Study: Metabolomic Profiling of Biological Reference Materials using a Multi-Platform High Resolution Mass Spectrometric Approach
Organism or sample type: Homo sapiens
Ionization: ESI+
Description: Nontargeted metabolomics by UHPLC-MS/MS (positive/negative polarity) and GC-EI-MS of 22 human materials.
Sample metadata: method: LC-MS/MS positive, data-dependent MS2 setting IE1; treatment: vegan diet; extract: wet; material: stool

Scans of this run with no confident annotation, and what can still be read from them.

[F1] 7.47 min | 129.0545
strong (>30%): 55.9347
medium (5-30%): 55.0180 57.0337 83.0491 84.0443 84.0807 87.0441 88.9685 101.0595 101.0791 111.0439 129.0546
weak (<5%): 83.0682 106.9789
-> Losses from the precursor: H2O to 111.0439, CH2O2 to 83.0491. Small ions: 111.0439 C6H7O2+, 101.0595 C5H9O2+, 87.0441 C4H7O2+, 84.0443 C4H6NO+, 83.0491 C5H7O+, 57.0337 C3H5O+, 55.0180 C3H3O+.

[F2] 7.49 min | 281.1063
strong (>30%): 281.1067 [C12H17N4O2S+ precursor]
medium (5-30%): 122.0712 [C6H8N3+] 123.0790 [C6H9N3+•]
weak (<5%): 81.0449 [C4H5N2+] 87.0440 [C4H7O2+] 101.0597 [C5H9O2+] 120.0806 [C8H10N+] 165.0767 [C7H9N4O+] 177.1020 [C10H13N2O+] 181.0968 [C9H13N2O2+] 192.0654 195.1128 [C10H15N2O2+ (loss of C2H2N2S)] 237.1611 263.1379
-> Tentatively Cc1ncc(Cn2c(C)c(CCO)sc2=O)c(N)n1 (C12H16N4O2S, [M+H]+). Estimated probability 0.62.
Structure candidates for C12H16N4O2S [M+H]+, most likely first: Cc1ncc(Cn2c(C)c(CCO)sc2=O)c(N)n1, p=0.62; other, p=0.38

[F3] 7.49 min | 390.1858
strong (>30%): 102.0548 [C4H8NO2+] 148.0604 [C5H10NO4+] 197.1283 [C10H17N2O2+] 215.1389 [C10H19N2O3+]
medium (5-30%): 84.0442 [C4H6NO+] 86.0963 [C5H12N+] 130.0501 [C5H8NO3+] 225.1229 [C11H17N2O3+] 243.1339 [C11H19N2O4+] 261.1444 [C11H21N2O5+]
weak (<5%): 70.0652 129.0655 141.0656 372.1704
-> [M+H]+ of C16H27N3O8; a weak lead is Glu-Leu-Glu, CC(C)CC(NC(=O)C(N)CCC(=O)O)C(=O)NC(CCC(=O)O)C(=O)O or something close to it. Likely class: Polypeptides. Estimated probability 0.62.
Structure candidates for C16H27N3O8 [M+H]+, most likely first: Glu-Leu-Glu, CC(C)CC(NC(=O)C(N)CCC(=O)O)C(=O)NC(CCC(=O)O)C(=O)O, p=0.62; Glu-Ile-Glu, CCC(C)C(NC(=O)C(N)CCC(=O)O)C(=O)NC(CCC(=O)O)C(=O)O, p=0.04; other, p=0.34

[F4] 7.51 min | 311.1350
strong (>30%): 70.0652 [C4H8N+] 116.0706 [C5H10NO2+] 196.0717 [C8H10N3O3+] 265.1293 [C12H17N4O3+ (loss of CH2O2)] 311.1341 [C13H19N4O5+ precursor]
medium (5-30%): 266.1126 [C12H16N3O4+ (loss of CH3NO)] 293.1185
weak (<5%): 146.0923 182.0813 283.1952 293.1551
-> Ion C13H19N4O5+, likely [M+H]+ of C13H18N4O5; structure open. Estimated probability 0.86.

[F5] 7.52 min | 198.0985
strong (>30%): 166.0723 [C6H8N5O+ (loss of CH4O)] 167.0563 [C6H7N4O2+ (loss of CH5N)] 184.0829 [C6H10N5O2+ (loss of CH2)] 198.0984 [C7H12N5O2+ precursor]
medium (5-30%): 142.0612 [C5H8N3O2+ (loss of C2H4N2)] 149.0457 [C6H5N4O+ (loss of CH7NO)] 152.0706 152.1070 154.0857 180.0652 180.1008 181.0720 [C7H9N4O2+ (loss of NH3)]
weak (<5%): 86.0597 [C4H8NO+] 170.0823
-> Ion C7H12N5O2+, likely [M+H]+ of C7H11N5O2; structure open. Estimated probability 0.89.

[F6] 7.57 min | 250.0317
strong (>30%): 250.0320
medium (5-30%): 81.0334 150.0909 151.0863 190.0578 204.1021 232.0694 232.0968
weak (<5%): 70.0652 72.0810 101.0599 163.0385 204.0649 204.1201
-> The ion is C9H9NNaO6+. This ion alone may not settle the call.

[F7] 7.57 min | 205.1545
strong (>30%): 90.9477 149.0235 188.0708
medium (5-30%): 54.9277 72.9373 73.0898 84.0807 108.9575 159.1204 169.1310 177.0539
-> Tentative composition C9H21N2O3+. This ion alone may not settle the call.

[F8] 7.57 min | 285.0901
strong (>30%): 56.0498 [C3H6N+] 285.0933 [C12H17N2O4S+ precursor]
medium (5-30%): 84.0443 [C4H6NO+] 84.0806 [C5H10N+] 86.0964 [C5H12N+] 184.0425 [C8H10NO2S+] 197.1283 [C10H17N2O2+ (loss of C2O2S)] 198.1325 239.0838 [C11H15N2O2S+ (loss of CH2O2)] 239.1376 243.0786 244.1373 267.1344 267.1714
-> Ion C12H17N2O4S+, likely [M+H]+ of C12H16N2O4S; structure open. Estimated probability 0.84.

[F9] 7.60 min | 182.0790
strong (>30%): 154.0862 [C8H12NO2+ (loss of CO)] 182.0806 [C9H12NO3+ precursor]
medium (5-30%): 116.9662 136.0756 [C8H10NO+ (loss of CH2O2)] 139.9823 154.0497 [C7H8NO3+ (loss of C2H4)] 164.0704 [C9H10NO2+ (loss of H2O)]
weak (<5%): 108.0443 [C6H6NO+ (loss of C3H6O2)] 110.0600 [C6H8NO+ (loss of C3H4O2)] 122.0603 [C7H8NO+ (loss of C2H4O2)] 123.0444 [C7H7O2+ (loss of C2H5NO)] 124.0756 [C7H10NO+ (loss of C2H2O2)] 136.0391 [C7H6NO2+ (loss of C2H6O)] 156.9976
-> Ion C9H12NO3+, likely [M+H]+ of C9H11NO3; structure open. Estimated probability 0.85.

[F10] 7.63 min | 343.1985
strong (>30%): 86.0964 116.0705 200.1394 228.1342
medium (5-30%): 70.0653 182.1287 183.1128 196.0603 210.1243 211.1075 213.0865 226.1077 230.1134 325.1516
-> Tentative formulas, best first: C15H27N4O5+, score 0.59. If right, neutral C15H26N4O5, [M+H]+. Assuming C15H27N4O5+: assigned ions: 230.1134 C9H16N3O4+, 228.1342 C10H18N3O3+, 226.1077 C11H16NO4+, 213.0865 C9H13N2O4+, 211.1075 C10H15N2O3+, 210.1243 C10H16N3O2+, 200.1394 C9H18N3O2+, 196.0603 C9H10NO4+, 183.1128 C9H15N2O2+, 182.1287 C9H16N3O+, 116.0705 C5H10NO2+, 86.0964 C5H12N+, 70.0653 C4H8N+.

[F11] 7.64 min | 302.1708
strong (>30%): 116.0705 [C5H10NO2+] 159.1129 [C7H15N2O2+] 201.1239 [C9H17N2O3+] 202.1077 [C9H16NO4+] 302.1689 [C13H24N3O5+ precursor]
medium (5-30%): 72.0808 [C4H10N+] 84.0444 [C4H6NO+] 102.0913 [C5H12NO+] 113.0709 [C5H9N2O+] 141.0659 [C6H9N2O2+] 157.0966 [C7H13N2O2+] 162.0758 [C6H12NO4+] 175.1074 [C7H15N2O3+] 185.0923 [C8H13N2O3+]
-> Ion C13H24N3O5+, likely [M+H]+ of C13H23N3O5; structure open. Likely class: Carboxylic acids and derivatives. Estimated probability 0.84.
Structure candidates for C13H23N3O5 [M+H]+, most likely first: Ser-Val-Pro, CC(C)C(NC(=O)C(N)CO)C(=O)N1CCCC1C(=O)O, p=0.14; Val-Ser-Pro, CC(C)C(N)C(=O)NC(CO)C(=O)N1CCCC1C(=O)O, p=0.13; CCC(N)C(=O)NC(C(=O)N1CCCC1C(=O)O)C(C)O (in silico), p=0.03; other, p=0.70

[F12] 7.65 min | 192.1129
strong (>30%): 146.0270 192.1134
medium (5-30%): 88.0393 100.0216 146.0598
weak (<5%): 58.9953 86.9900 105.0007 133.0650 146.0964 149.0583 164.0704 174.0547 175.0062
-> Tentative composition C10H14N3O+. This ion alone may not settle the call.

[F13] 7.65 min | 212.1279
strong (>30%): 212.1275 [C11H18NO3+ precursor]
medium (5-30%): 81.0333 [C5H5O+] 112.0755 [C6H10NO+] 126.0547 [C6H8NO2+ (loss of C5H10O)] 166.0860 [C9H12NO2+ (loss of C2H6O)] 166.0977 194.0801
weak (<5%): 70.0653 [C4H8N+] 87.0439 [C4H7O2+] 98.0600 [C5H8NO+] 112.0395 [C5H6NO2+] 152.0703 [C8H10NO2+ (loss of C3H8O)] 166.0488 184.0967 [C9H14NO3+ (loss of C2H4)]
-> Tentative composition C11H18NO3+. Estimated probability 0.81.

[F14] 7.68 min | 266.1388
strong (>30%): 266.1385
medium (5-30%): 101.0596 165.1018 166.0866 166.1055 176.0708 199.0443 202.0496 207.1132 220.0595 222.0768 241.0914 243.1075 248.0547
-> Tentative composition C14H20NO4+. A better scan would help confirm this.

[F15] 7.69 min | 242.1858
strong (>30%): 224.0899 225.1595 [C12H21N2O2+ (loss of NH3)] 242.1860 [C12H24N3O2+ precursor]
medium (5-30%): 84.0808 [C5H10N+] 86.0963 [C5H12N+] 112.0368 129.1022 [C6H13N2O+] 141.1020 [C7H13N2O+] 153.0520 168.0366 196.0968 197.1648 [C11H21N2O+ (loss of CH3NO)] 224.0547 224.1387
-> The ion is C12H24N3O2+. A better scan would help confirm this. Estimated probability 0.93.
Structure candidates for C12H23N3O2 [M+H]+, most likely first: 3-(4-aminobutyl)-6-(2-methylpropyl)piperazine-2,5-dione, CC(C)CC1NC(=O)C(CCCCN)NC1=O, p=0.33; 3-(4-aminobutyl)-6-[(2S)-butan-2-yl]piperazine-2,5-dione, CCC(C)C1NC(=O)C(CCCCN)NC1=O (in silico), p=0.08; other, p=0.59

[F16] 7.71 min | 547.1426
strong (>30%): 81.0335 [C5H5O+] 225.0869 [C10H13N2O4+]
medium (5-30%): 127.0502 [C5H7N2O2+] 207.0768 [C10H11N2O3+]
weak (<5%): 99.0442 236.9938 321.9612 373.9207
-> Tentatively Cc1cn(C2CC(O)C(COP(=O)(O)OC3CC(n4cc(C)c(=O)[nH]c4=O)OC3CO)O2)c(=O)[nH]c1=O (C20H27N4O12P, [M+H]+). Estimated probability 0.54.

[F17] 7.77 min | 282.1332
strong (>30%): 282.1323 [C14H20NO5+ precursor]
medium (5-30%): 101.0597 [C5H9O2+] 130.0862 [C6H12NO2+] 137.0596 [C8H9O2+] 146.0924 182.0812 [C9H12NO3+]
weak (<5%): 55.0544 [C4H7+] 84.0806 [C5H10N+] 87.0439 [C4H7O2+] 236.0901 246.1101 264.0841 264.1229 [C14H18NO4+ (loss of H2O)] 268.1283
-> Tentative composition C14H20NO5+. This spectrum alone may not be enough to confirm it. Estimated probability 0.54.
Structure candidates for C14H19NO5 [M+H]+, most likely first: CC(=O)CC(C)NC(Cc1ccc(O)c(O)c1)C(=O)O, p=0.12; other, p=0.88

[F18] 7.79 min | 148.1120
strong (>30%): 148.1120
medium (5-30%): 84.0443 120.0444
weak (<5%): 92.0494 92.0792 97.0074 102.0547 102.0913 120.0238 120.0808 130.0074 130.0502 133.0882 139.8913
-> The ion is C10H14N+. May be an in-source fragment.

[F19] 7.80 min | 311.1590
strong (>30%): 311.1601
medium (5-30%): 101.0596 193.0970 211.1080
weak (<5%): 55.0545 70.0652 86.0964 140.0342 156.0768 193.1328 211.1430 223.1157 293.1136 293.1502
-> Small ions: 140.0342 C6H6NO3+, 101.0596 C5H9O2+, 86.0964 C5H12N+, 70.0652 C4H8N+, 55.0545 C4H7+. Tentative formulas, best first: C15H23N2O5+, score 0.43.

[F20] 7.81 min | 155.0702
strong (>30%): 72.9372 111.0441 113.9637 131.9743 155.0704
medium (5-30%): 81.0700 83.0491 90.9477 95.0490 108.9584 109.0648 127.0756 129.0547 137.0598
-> The ion is C8H11O3+.

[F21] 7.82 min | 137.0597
strong (>30%): 81.0699 [C6H9+ (loss of C2O2)] 91.0542 [C7H7+ (loss of CH2O2)] 95.0855 109.0648 [C7H9O+ (loss of CO)] 137.0597 [C8H9O2+ precursor]
medium (5-30%): 57.0701 67.0544 [C5H7+ (loss of C3H2O2)] 79.0542 [C6H7+ (loss of C2H2O2)] 92.0576 93.0697 [C7H9+ (loss of CO2)] 95.0492 [C6H7O+ (loss of C2H2O)] 109.1013 119.0492 [C8H7O+ (loss of H2O)]
weak (<5%): 69.0699
-> Ion C8H9O2+, likely [M+H]+ of C8H8O2; structure open. Estimated probability 0.79.

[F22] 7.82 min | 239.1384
strong (>30%): 239.1403 [C12H19N2O3+ precursor]
medium (5-30%): 101.0599 [C5H9O2+] 121.0646 [C8H9O+] 122.0681 138.0550 [C7H8NO2+] 139.0586 149.0709 [C8H9N2O+ (loss of C4H10O2)] 178.0863 [C10H12NO2+ (loss of C2H7NO)] 193.0965 [C10H13N2O2+ (loss of C2H6O)] 193.1335 [C11H17N2O+ (loss of CH2O2)] 194.0814 [C10H12NO3+ (loss of C2H7N)] 221.0939 221.1274 [C12H17N2O2+ (loss of H2O)] 222.0766
-> Tentative composition C12H19N2O3+. Estimated probability 0.79.

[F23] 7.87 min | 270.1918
strong (>30%): 211.1440 [C11H19N2O2+ (loss of CH5N3)] 270.1923 [C12H24N5O2+ precursor]
medium (5-30%): 140.0705 [C7H10NO2+] 224.1268 [C10H16N4O2+•] 253.1655 [C12H21N4O2+ (loss of NH3)]
weak (<5%): 70.0652 [C4H8N+] 85.0645 [C5H9O+] 116.0708 [C5H10NO2+] 141.0740 153.0543 183.1490 [C10H19N2O+ (loss of C2H5N3O)] 225.1709 [C11H21N4O+ (loss of CH3NO)] 242.1968 [C11H24N5O+ (loss of CO)] 252.1431
-> Ion C12H24N5O2+, likely [M+H]+ of C12H23N5O2; structure open. Likely class: Carboxylic acids and derivatives. Estimated probability 0.89.
Structure candidates for C12H23N5O2 [M+H]+, most likely first: cyclo(L-Leu-Arg), CC(C)CC1NC(=O)C(CCCNC(=N)N)NC1=O, p=0.45; CCC(C)C1NC(=O)C(CCCNC(=N)N)NC1=O (in silico), p=0.04; other, p=0.51

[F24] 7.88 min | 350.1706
strong (>30%): 116.0705 [C5H10NO2+] 136.0757 [C8H10NO+] 207.1129 [C11H15N2O2+] 350.1688 [C17H24N3O5+ precursor]
medium (5-30%): 70.0650 [C4H8N+] 224.0915 [C11H14NO4+] 235.1074 [C12H15N2O3+] 332.1149
weak (<5%): 72.0952 84.0808 124.0400 129.1397 167.9241 332.1562
-> Likely Ala-Tyr-Pro, CC(N)C(=O)NC(Cc1ccc(O)cc1)C(=O)N1CCCC1C(=O)O or a close isomer (C17H23N3O5, [M+H]+). Likely class: Carboxylic acids and derivatives. Estimated probability 0.72.
Structure candidates for C17H23N3O5 [M+H]+, most likely first: Ala-Tyr-Pro, CC(N)C(=O)NC(Cc1ccc(O)cc1)C(=O)N1CCCC1C(=O)O, p=0.72; other, p=0.28

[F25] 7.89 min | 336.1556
strong (>30%): 116.0705 [C5H10NO2+] 193.0969 [C10H13N2O2+] 336.1519 [C16H22N3O5+ precursor]
medium (5-30%): 70.0652 [C4H8N+] 124.0394 [C6H6NO2+] 136.0761 [C8H10NO+] 276.1339 [C14H18N3O3+ (loss of C2H4O2)] 318.1451 [C16H20N3O4+ (loss of H2O)]
weak (<5%): 86.0967 130.0861 [C6H12NO2+] 143.0455 188.0360 268.9766 318.0993
-> Likely Gly-Tyr-Pro, NCC(=O)NC(Cc1ccc(O)cc1)C(=O)N1CCCC1C(=O)O or a close isomer (C16H21N3O5, [M+H]+). Likely class: Carboxylic acids and derivatives. Estimated probability 0.71.
Structure candidates for C16H21N3O5 [M+H]+, most likely first: Gly-Tyr-Pro, NCC(=O)NC(Cc1ccc(O)cc1)C(=O)N1CCCC1C(=O)O, p=0.71; other, p=0.29

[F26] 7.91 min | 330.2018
strong (>30%): 86.0963 [C5H12N+] 116.0705 [C5H10NO2+] 187.1439 [C9H19N2O2+] 215.1389 [C10H19N2O3+]
medium (5-30%): 70.0652 [C4H8N+] 88.0215 114.0371 119.0526 134.0271 142.1226 [C8H16NO+] 178.0355 217.1183 [C9H17N2O4+] 227.1025 [C10H15N2O4+] 312.1907 [C15H26N3O4+ (loss of H2O)]
-> [M+H]+ of C15H27N3O5; a weak lead is Ile-Thr-Pro, CCC(C)C(N)C(=O)NC(C(=O)N1CCCC1C(=O)O)C(C)O or something close to it. Likely class: Carboxylic acids and derivatives. Estimated probability 0.52.
Structure candidates for C15H27N3O5 [M+H]+, most likely first: Ile-Thr-Pro, CCC(C)C(N)C(=O)NC(C(=O)N1CCCC1C(=O)O)C(C)O, p=0.25; Leu-Thr-Pro, CC(C)CC(N)C(=O)NC(C(=O)N1CCCC1C(=O)O)C(C)O, p=0.13; other, p=0.62

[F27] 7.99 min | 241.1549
strong (>30%): 223.1438 [C12H19N2O2+ (loss of H2O)] 241.1543 [C12H21N2O3+ precursor]
medium (5-30%): 70.0651 [C4H8N+] 123.0916 [C7H11N2+] 205.0971 223.1093 227.0659
weak (<5%): 101.0597 [C5H9O2+] 112.0867 177.1017 [C10H13N2O+ (loss of C2H8O2)] 179.1175 [C10H15N2O+ (loss of C2H6O2)] 195.1126 [C10H15N2O2+ (loss of C2H6O)] 199.0717 224.1272 [C12H18NO3+ (loss of NH3)]
-> Ion C12H21N2O3+, likely [M+H]+ of C12H20N2O3; structure open. Estimated probability 0.73.

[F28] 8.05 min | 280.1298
strong (>30%): 120.0807 [C8H10N+] 177.1024 [C10H13N2O+] 180.1017 [C10H14NO2+] 244.0961
medium (5-30%): 101.0597 [C5H9O2+] 164.0706 [C9H10NO2+] 198.0912 199.0752 200.0714 [C12H10NO2+ (loss of CH8N2O2)] 205.0976 [C11H13N2O2+ (loss of C2H5NO2)] 222.1122 [C12H16NO3+ (loss of CH2N2O)] 234.1107 235.1072 [C12H15N2O3+ (loss of CH3NO)] 262.1159
-> Ion C13H18N3O4+, likely [M+H]+ of C13H17N3O4; structure open. A better scan would help confirm this. Estimated probability 0.77.
Structure candidates for C13H17N3O4 [M+H]+, most likely first: Gly-Phe-Gly, NCC(=O)NC(Cc1ccccc1)C(=O)NCC(=O)O, p=0.12; Gly-Gly-Phe, NCC(=O)NCC(=O)NC(Cc1ccccc1)C(=O)O, p=0.05; Phe-Gly-Gly, NC(Cc1ccccc1)C(=O)NCC(=O)NCC(=O)O, p=0.04; other, p=0.79

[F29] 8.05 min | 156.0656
strong (>30%): 110.0715 112.0757 [C6H10NO+ (loss of CO2)] 138.0549 [C7H8NO2+ (loss of H2O)] 156.0654 [C7H10NO3+ precursor]
medium (5-30%): 67.0544 [C5H7+ (loss of C2H3NO3)] 72.9372 82.0653 [C5H8N+ (loss of C2H2O3)] 84.0809 [C5H10N+ (loss of C2O3)] 95.0491 [C6H7O+ (loss of CH3NO2)] 110.0600 [C6H8NO+ (loss of CH2O2)] 110.0966 113.9640 136.1034 138.0912
-> Ion C7H10NO3+, likely [M+H]+ of C7H9NO3; structure open. Estimated probability 0.72.
